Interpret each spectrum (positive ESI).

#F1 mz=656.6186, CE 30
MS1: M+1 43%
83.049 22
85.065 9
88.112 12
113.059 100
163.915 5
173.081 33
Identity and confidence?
Tentative composition C40H82NO5+. A better scan would help confirm this. RT 1194 s.
Peak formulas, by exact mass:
- 83.049 C5H7O+
- 85.065 C5H9O+
- 88.112 C5H14N+
- 113.059 C6H9O2+
- 173.081 C8H13O4+

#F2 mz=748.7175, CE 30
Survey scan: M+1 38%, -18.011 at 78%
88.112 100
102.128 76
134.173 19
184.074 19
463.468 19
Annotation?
Fragments with one fitting formula: 102.128 C6H16N+, 88.112 C5H14N+. RT 1194 s.

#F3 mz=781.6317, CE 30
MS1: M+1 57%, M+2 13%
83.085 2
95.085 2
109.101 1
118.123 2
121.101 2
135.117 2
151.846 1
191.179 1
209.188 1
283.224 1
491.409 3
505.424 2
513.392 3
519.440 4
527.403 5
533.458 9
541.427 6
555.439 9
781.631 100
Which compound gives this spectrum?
Composition C48H86NaO6+; not identified further. RT 1194 s.
Peak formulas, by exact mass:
- 83.085 C6H11+
- 95.085 C7H11+
- 109.101 C8H13+
- 121.101 C9H13+
- 135.117 C10H15+
- 191.179 C14H23+
- 209.188 C12H26NaO+
- 283.224 C15H32NaO3+
- 491.409 C31H55O4+
- 505.424 C32H57O4+
- 519.440 C33H59O4+
- 555.439 C36H59O4+
- 781.631 C48H86NaO6+ (precursor)

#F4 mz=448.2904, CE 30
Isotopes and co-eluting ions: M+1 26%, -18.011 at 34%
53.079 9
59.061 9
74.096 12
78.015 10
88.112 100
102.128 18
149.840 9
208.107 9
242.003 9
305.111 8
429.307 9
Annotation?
Fragments with one fitting formula: 102.128 C6H16N+, 88.112 C5H14N+, 74.096 C4H12N+, 59.061 C2H7N2+. RT 1194 s.

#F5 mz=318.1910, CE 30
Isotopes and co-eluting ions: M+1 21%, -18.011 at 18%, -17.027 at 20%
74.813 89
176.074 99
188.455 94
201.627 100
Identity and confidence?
Tentative composition C15H28NO6+. A better scan would help confirm this. Some main peaks are unassigned, so the spectrum may be mixed. RT 1194 s.

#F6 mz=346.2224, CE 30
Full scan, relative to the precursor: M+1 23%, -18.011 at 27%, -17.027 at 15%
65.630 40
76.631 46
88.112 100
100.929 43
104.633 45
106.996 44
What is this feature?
Tentative composition C17H32NO6+. A better scan would help confirm this. Some main peaks are unassigned, so the spectrum may be mixed. RT 1194 s.

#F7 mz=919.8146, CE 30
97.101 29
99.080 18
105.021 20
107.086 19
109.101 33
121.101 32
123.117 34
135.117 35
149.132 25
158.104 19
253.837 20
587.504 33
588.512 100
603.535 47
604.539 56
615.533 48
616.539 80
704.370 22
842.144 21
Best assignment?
Composition C57H108NO7+; not identified further. The selected precursor is its M+1 isotope peak. The spectrum may be mixed. RT 1195 s.

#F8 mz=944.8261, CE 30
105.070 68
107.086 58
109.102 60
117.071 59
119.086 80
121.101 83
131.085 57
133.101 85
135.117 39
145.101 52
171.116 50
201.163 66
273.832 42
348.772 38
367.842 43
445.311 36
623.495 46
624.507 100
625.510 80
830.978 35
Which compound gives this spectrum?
Tentative composition C59H110NO7+. A better scan would help confirm this. The spectrum may be mixed. RT 1195 s.
Peak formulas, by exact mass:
- 105.070 C8H9+
- 107.086 C8H11+
- 109.102 C8H13+
- 117.071 C9H9+
- 119.086 C9H11+
- 121.101 C9H13+
- 131.085 C10H11+
- 133.101 C10H13+
- 135.117 C10H15+
- 145.101 C11H13+
- 171.116 C13H15+
- 201.163 C15H21+

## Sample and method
Species: Caenorhabditis elegans
Mass spectrometer: Thermo Orbitrap ID-X Tribrid
Study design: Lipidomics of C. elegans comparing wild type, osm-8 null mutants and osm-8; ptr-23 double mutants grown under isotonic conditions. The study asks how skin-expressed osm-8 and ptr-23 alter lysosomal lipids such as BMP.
Sample metadata: time: day 1 adult; medium: NGM plates with OP50, 51 mM NaCl; genotype: osm-8(dr170) ptr-23(dr180) double mutant; method: positive mode lipidomics, C18; material: whole worms (day 1 adults)
Study: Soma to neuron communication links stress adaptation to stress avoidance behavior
